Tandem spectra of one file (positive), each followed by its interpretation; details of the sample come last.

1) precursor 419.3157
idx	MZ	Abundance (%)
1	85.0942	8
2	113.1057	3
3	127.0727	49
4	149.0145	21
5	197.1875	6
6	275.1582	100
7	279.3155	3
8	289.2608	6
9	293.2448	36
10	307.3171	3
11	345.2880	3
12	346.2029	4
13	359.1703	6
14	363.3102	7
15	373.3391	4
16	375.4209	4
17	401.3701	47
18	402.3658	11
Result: Ion formula probably C26H43O4+. This scan alone may not settle the call. Some main peaks are unassigned, so the spectrum may be mixed. RT = 5309 s

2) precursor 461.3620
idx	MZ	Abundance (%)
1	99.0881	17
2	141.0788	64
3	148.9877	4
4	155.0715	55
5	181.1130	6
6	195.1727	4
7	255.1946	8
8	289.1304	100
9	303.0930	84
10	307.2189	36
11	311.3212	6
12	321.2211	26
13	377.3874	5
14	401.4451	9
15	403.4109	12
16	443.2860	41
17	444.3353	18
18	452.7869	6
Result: Ion formula probably C29H49O4+. This scan alone may not settle the call. Some main peaks are unassigned, so the spectrum may be mixed. RT = 5358 s

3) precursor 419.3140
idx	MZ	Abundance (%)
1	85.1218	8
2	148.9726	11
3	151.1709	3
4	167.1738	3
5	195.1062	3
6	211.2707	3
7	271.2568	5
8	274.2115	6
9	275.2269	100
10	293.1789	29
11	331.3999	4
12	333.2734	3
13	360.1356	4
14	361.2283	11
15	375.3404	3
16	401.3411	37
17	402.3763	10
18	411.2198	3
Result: Ion formula probably C26H43O4+. This scan alone may not settle the call. Some main peaks are unassigned, so the spectrum may be mixed. RT = 5373 s

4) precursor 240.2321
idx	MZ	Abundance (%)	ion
1	100.1122	12	C6H14N+
2	123.1169	1	C9H15+
3	141.1273	1	C9H17O+
4	164.1432	1
5	181.1698	11
6	223.1805	1
7	240.2320	100	C15H30NO+ precursor
Result: Ion formula probably C15H30NO+. (p = 0.64). RT = 5330 s

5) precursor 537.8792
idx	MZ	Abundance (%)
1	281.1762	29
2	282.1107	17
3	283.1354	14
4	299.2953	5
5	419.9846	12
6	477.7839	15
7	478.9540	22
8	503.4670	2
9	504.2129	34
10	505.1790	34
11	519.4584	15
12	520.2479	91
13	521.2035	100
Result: Reads as inorganic or metal-containing ion. This scan alone may not settle the call. (p = 0.78). RT = 5343 s

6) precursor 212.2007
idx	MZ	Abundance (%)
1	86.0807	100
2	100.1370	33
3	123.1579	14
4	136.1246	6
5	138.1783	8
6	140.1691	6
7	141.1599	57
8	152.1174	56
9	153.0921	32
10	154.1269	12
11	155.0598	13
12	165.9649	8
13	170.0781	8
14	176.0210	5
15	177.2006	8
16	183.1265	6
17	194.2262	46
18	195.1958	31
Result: Ion formula probably C13H26NO+. Some main peaks are unassigned, so the spectrum may be mixed. RT = 5301 s

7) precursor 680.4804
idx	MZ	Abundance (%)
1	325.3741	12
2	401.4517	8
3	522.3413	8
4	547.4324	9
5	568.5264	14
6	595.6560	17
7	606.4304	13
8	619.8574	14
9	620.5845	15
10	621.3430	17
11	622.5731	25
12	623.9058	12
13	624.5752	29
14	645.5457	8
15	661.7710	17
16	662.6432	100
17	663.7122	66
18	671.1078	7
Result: Ion formula probably C42H67NO4P+. Another ion of the same compound would help confirm this. Some main peaks are unassigned, so the spectrum may be mixed. RT = 5327 s

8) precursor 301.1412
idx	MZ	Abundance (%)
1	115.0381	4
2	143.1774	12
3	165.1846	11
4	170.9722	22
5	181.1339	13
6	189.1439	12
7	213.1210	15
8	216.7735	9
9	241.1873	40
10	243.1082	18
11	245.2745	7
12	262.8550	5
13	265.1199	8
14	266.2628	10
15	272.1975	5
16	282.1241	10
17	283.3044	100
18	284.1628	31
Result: Composition C16H22NaO4+; not identified further. Another ion of the same compound would help confirm this. RT = 5342 s

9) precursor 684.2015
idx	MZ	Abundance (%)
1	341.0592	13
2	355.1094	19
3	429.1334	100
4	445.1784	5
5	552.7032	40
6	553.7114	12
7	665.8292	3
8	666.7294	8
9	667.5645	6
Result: Reads as siloxane background ion. This scan alone may not settle the call. (p = 0.93). RT = 5361 s

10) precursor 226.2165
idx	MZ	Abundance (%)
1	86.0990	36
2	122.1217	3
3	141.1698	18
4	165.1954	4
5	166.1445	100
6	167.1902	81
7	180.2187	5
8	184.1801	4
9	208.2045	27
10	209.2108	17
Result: Ion formula probably C14H28NO+. This scan alone may not settle the call. Some main peaks are unassigned, so the spectrum may be mixed. RT = 5323 s

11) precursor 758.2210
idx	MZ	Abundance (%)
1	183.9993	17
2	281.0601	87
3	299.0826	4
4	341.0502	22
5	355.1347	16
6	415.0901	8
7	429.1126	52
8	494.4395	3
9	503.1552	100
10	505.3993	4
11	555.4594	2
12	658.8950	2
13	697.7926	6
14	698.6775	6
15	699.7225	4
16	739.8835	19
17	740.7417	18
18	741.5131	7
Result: Reads as siloxane background ion. This scan alone may not settle the call. (p = 0.93). RT = 5369 s

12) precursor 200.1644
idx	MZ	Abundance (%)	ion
1	97.0762	3
2	98.0964	14	C6H12N+
3	99.0804	3
4	116.1069	85	C6H14NO+
5	139.1229	31
6	140.1068	11	C8H14NO+
7	140.1262	15
8	158.1174	100	C8H16NO2+
9	158.1520	2
10	200.1643	39	C11H22NO2+ precursor
Result: Ion C11H22NO2+, likely [M+H]+ of C11H21NO2; structure open. (p = 0.74). RT = 5299 s

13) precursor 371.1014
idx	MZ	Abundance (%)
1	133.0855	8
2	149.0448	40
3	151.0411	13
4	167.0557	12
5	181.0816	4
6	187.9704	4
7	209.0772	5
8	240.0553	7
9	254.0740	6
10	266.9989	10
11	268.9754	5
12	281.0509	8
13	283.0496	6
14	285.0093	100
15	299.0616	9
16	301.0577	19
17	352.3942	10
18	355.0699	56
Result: Reads as siloxane background ion. This scan alone may not settle the call. (p = 0.93). RT = 5333 s

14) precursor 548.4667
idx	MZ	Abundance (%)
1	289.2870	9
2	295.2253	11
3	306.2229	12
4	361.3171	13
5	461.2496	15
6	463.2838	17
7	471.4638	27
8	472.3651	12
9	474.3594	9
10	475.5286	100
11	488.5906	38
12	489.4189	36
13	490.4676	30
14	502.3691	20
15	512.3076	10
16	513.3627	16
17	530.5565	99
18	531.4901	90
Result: Ion formula probably C34H62NO4+. This scan alone may not settle the call. RT = 5381 s

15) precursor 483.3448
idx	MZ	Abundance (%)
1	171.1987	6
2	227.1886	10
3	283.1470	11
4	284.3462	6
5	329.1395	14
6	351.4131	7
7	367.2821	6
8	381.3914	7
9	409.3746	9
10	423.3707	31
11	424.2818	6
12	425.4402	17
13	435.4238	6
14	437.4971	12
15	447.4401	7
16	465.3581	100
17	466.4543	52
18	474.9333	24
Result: Ion formula probably C29H48NaO4+. Another ion of the same compound would help confirm this. RT = 5328 s

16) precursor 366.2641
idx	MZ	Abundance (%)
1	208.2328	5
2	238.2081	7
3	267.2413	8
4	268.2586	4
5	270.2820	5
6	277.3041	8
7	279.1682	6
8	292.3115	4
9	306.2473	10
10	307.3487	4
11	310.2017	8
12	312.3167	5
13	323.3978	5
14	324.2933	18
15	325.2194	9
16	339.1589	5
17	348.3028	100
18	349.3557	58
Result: Ion formula probably C21H36NO4+. This scan alone may not settle the call. Some main peaks are unassigned, so the spectrum may be mixed. RT = 5312 s

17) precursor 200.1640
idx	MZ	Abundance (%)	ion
1	98.0964	15	C6H12N+
2	99.0804	3
3	116.1069	83	C6H14NO+
4	139.1229	22
5	140.1067	10	C8H14NO+
6	140.1261	8
7	158.1174	100	C8H16NO2+
8	200.1643	34	C11H22NO2+ precursor
Result: Ion C11H22NO2+, likely [M+H]+ of C11H21NO2; structure open. (p = 0.74). RT = 5365 s

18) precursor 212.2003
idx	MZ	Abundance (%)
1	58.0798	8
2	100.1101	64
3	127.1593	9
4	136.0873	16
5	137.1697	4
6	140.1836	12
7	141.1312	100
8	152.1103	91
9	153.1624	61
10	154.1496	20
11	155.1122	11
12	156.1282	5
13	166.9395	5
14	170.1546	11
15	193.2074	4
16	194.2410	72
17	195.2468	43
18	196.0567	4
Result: Ion formula probably C13H26NO+. This scan alone may not settle the call. Some main peaks are unassigned, so the spectrum may be mixed. RT = 5366 s

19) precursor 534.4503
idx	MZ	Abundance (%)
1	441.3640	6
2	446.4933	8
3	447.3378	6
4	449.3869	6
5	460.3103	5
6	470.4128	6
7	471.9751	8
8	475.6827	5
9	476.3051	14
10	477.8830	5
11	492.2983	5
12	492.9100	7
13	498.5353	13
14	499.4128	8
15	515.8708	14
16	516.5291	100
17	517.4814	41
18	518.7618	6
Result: Ion formula probably C33H60NO4+. This scan alone may not settle the call. RT = 5379 s

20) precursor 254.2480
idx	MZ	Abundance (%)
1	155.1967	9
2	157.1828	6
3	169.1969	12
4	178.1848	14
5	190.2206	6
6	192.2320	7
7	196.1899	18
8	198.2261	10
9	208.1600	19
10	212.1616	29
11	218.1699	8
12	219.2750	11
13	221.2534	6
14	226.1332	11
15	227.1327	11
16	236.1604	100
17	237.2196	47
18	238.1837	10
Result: Ion formula probably C16H32NO+. This scan alone may not settle the call. Some main peaks are unassigned, so the spectrum may be mixed. RT = 5311 s

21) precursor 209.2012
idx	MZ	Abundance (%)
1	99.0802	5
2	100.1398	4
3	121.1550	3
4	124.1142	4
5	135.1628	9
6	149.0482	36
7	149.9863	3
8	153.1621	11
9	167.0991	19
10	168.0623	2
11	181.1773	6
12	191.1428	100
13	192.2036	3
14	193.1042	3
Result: Composition C13H25N2+; not identified further. This scan alone may not settle the call. Some main peaks are unassigned, so the spectrum may be mixed. RT = 5324 s

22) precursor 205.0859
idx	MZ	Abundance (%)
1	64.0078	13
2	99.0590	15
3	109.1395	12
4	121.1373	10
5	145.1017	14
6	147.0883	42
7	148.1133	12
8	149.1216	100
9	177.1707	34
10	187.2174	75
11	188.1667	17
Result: Ion formula probably C12H13O3+. This scan alone may not settle the call. Some main peaks are unassigned, so the spectrum may be mixed. RT = 5307 s

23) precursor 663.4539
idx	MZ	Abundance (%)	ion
1	439.2029	13	C26H32O4P+
2	495.2651	100	C30H40O4P+
3	551.3281	75	C34H48O4P+
4	607.3903	21	C38H56O4P+
5	663.4584	2	C42H64O4P+ precursor
Result: Likely Tris(2,4-di-tert-butylphenyl)phosphate, CC(C)(C)c1ccc(OP(=O)(Oc2ccc(C(C)(C)C)cc2C(C)(C)C)Oc2ccc(C(C)(C)C)cc2C(C)(C)C)c(C(C)(C)C)c1 or a close isomer (C42H63O4P, [M+H]+). Class: Organic phosphoric acids and derivatives. (p = 0.75). RT = 5338 s.
Possible structures for C42H63O4P [M+H]+ (probability): Tris(2,4-di-tert-butylphenyl)phosphate, CC(C)(C)c1ccc(OP(=O)(Oc2ccc(C(C)(C)C)cc2C(C)(C)C)Oc2ccc(C(C)(C)C)cc2C(C)(C)C)c(C(C)(C)C)c1 (0.49) | tris(3,5-ditert-butylphenyl) phosphate, CC(C)(C)c1cc(OP(=O)(Oc2cc(C(C)(C)C)cc(C(C)(C)C)c2)Oc2cc(C(C)(C)C)cc(C(C)(C)C)c2)cc(C(C)(C)C)c1 (0.04) | not listed (0.47)

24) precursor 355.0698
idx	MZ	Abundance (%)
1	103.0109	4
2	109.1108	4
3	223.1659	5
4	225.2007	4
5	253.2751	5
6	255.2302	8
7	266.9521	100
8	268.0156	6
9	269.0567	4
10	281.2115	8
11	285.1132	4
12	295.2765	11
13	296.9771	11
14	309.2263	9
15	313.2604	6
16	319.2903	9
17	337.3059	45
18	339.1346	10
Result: Reads as siloxane background ion. This scan alone may not settle the call. (p = 0.93). RT = 5337 s

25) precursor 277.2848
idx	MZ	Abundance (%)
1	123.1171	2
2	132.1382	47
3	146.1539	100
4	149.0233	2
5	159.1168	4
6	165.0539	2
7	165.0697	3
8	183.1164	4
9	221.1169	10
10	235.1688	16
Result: Low-mass fragments fit 146.1539 C8H20NO+, 132.1382 C7H18NO+. RT = 5334 s

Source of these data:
Organism or sample type: Homo sapiens
Acquired on: LTQ Orbitrap Velos
Study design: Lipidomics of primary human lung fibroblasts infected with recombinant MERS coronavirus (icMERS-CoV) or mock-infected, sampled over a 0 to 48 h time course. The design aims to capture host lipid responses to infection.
Sample: method: lipidomics LC-MS/MS, HSST3 column, positive mode; treatment: mock infection (control); material: primary lung fibroblasts; time: 48 h
Project: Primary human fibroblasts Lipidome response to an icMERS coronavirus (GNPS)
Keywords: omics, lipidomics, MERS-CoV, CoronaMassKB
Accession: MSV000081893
